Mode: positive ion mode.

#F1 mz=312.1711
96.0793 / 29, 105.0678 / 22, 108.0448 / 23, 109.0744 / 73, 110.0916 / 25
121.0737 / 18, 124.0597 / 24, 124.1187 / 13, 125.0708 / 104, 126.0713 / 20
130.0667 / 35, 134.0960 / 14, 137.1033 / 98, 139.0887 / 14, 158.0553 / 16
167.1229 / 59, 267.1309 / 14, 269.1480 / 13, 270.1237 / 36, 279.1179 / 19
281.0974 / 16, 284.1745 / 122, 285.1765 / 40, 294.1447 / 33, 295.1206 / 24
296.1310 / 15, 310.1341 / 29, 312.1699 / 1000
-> Tentative composition C18H22N3O2+. Retention 9.0 min.

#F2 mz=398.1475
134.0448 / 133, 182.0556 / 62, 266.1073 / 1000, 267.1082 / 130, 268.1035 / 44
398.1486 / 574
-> Ion C16H24N5O5S+, likely [M+H]+ of C16H23N5O5S; structure open. Likely class: Purine nucleosides. Confidence 0.84. Retention 9.3 min.
Possible structures for C16H23N5O5S [M+H]+ (probability): 2-Methylthioribosyl-trans-zeatin, CSc1nc(NCC=C(C)CO)c2ncn(C3OC(CO)C(O)C3O)c2n1 15%; CSc1nc(NC(O)C=C(C)C)c2ncn(C3OC(CO)C(O)C3O)c2n1 11%; other 74%
Assigned peaks: 398.1486 = precursor; 266.1073 = C11H16N5OS+ (loss of C5H8O4); 182.0556 = C7H8N3O3+

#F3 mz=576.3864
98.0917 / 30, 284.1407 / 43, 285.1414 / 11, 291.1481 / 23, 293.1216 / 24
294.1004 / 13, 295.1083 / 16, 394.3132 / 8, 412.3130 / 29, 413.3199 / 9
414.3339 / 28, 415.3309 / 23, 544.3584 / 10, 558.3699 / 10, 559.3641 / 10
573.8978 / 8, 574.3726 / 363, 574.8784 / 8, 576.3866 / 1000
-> Ion formula C33H54NO7+; adduct and structure open. Retention 9.4 min.

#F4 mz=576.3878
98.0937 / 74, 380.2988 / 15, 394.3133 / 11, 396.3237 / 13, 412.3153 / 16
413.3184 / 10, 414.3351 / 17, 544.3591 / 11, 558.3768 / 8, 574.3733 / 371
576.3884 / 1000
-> Ion formula C33H54NO7+; adduct and structure open. Retention 9.6 min.

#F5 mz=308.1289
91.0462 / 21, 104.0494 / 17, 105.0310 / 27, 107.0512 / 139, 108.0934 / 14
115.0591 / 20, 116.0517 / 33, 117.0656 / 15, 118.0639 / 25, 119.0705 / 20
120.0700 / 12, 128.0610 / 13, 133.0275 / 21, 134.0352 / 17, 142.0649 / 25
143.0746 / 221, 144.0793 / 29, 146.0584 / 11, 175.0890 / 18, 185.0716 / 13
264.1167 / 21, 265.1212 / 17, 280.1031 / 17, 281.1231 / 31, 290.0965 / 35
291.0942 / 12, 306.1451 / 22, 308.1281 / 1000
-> Formula: undetermined. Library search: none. Retention 9.6 min.

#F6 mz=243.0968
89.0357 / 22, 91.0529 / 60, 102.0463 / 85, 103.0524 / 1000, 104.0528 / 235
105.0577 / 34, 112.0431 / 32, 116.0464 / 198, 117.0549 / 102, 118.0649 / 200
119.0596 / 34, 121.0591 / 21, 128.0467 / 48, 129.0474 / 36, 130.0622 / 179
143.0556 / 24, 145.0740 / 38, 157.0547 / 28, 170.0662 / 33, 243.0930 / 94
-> Tentative formulas, best first: C10H15N2O5+ (score 0.25, explains 82%). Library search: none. Retention 9.8 min.

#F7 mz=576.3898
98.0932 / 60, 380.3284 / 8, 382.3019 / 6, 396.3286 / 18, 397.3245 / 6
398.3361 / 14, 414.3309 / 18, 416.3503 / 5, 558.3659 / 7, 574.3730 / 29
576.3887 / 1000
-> Ion formula C33H54NO7+; adduct and structure open. Retention 9.8 min.

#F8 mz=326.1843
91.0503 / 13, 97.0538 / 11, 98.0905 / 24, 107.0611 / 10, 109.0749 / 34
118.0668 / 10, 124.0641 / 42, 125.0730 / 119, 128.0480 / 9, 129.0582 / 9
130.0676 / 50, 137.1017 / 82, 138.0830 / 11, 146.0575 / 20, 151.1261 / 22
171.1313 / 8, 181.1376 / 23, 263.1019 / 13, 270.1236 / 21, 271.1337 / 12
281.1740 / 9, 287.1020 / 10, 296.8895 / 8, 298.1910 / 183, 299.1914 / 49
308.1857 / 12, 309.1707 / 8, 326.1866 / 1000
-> Tentative composition C19H24N3O2+. This scan alone may not settle the call. Retention 10.3 min.

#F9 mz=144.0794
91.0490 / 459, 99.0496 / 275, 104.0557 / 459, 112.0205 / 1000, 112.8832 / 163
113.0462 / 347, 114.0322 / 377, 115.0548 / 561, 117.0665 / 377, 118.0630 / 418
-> Tentative composition C10H10N+. May be an in-source fragment. Much of the strong signal is not assigned to this ion. Retention 10.5 min.

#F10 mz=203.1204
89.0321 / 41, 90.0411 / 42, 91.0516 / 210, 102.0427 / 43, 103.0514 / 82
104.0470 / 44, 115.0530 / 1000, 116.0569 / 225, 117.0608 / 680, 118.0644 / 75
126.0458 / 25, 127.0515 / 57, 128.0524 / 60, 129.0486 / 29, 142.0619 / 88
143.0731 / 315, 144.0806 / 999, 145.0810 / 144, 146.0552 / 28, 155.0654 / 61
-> Ion C12H15N2O+, likely [M+H]+ of C12H14N2O; structure open. Likely class: Indoles and derivatives. This scan alone may not settle the call. Confidence 0.84. Retention 10.5 min.
Possible structures for C12H14N2O [M+H]+ (probability): N-Acetyltryptamine, CC(=O)NCCc1c[nH]c2ccccc12 15%; other 85%
Assigned peaks: 144.0806 = C10H10N+ (loss of C2H5NO); 115.0530 = C9H7+ (loss of C3H8N2O)

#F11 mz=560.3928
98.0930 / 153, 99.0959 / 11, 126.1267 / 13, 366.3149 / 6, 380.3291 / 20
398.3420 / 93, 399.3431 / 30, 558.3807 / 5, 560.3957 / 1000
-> Tentative composition C33H54NO6+. Retention 10.6 min.

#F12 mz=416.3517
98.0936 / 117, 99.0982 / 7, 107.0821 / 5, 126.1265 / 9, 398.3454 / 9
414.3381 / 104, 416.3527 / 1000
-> Ion formula C27H46NO2+; adduct and structure open. Retention 11.0 min.

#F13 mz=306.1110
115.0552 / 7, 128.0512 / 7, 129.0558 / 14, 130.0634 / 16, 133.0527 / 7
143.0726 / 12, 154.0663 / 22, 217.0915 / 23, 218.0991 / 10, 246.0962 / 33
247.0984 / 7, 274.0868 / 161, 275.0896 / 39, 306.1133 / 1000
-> Tentative composition C19H16NO3+. Confidence 0.51. Retention 11.0 min.
Assigned peaks: 306.1133 = precursor; 274.0868 = C18H12NO2+ (loss of CH4O); 130.0634 = C9H8N+ (loss of C10H8O3); 115.0552 = C9H7+ (loss of C10H9NO3)

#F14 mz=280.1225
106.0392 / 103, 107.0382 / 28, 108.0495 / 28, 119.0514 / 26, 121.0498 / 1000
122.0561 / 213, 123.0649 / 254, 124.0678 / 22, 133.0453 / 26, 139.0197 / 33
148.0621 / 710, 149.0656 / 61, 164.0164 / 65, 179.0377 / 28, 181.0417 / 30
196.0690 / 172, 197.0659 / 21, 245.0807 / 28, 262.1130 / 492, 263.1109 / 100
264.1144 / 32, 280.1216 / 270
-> Ion C12H18N5OS+, likely [M+H]+ of C12H17N5OS; structure open. Confidence 0.76. Retention 11.2 min.
Possible structures for C12H17N5OS [M+H]+ (probability): CSc1nc(NCC=C(C)CO)c2c(ncn2C)n1 13%; other 87%
Assigned peaks: 280.1216 = precursor; 262.1130 = C12H16N5S+ (loss of H2O); 164.0164 = C8H6NOS+ (loss of C4H12N4); 148.0621 = C6H6N5+ (loss of C6H12OS); 123.0649 = C5H7N4+ (loss of C7H11NOS); 121.0498 = C5H5N4+ (loss of C7H13NOS); 106.0392 = C5H4N3+ (loss of C7H14N2OS)

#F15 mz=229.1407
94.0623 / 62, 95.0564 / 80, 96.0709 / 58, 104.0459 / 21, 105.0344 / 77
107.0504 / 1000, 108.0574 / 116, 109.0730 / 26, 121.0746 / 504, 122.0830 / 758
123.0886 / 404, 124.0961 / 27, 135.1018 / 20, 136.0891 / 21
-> Formula: undetermined. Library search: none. Retention 12.0 min.

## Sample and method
Organism: Bacteria (unidentified marine isolate)
MS platform: micrOTOF-Q II
Medium: A1 liquid medium
Extract: ethyl acetate
Method: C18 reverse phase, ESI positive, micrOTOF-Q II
Material: bacterial culture extract
Insecticidal activity class: C
Study: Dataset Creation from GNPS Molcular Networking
